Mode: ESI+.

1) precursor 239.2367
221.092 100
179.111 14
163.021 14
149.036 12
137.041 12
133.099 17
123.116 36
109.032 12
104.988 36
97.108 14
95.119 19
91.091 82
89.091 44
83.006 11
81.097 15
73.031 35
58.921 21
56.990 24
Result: No formula scored well. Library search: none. RT = 3.1 min

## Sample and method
Organism: Homo sapiens
Instrument: Orbitrap Eclipse
Preparation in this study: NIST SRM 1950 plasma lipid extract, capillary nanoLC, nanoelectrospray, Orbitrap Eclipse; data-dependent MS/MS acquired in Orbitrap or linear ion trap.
Method: MS/MS in quadrupole linear ion trap
Material: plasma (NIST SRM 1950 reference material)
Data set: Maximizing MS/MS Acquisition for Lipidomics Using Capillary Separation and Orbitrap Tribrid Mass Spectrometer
Tags: lipidomics, nanoLC, tribrid instrument
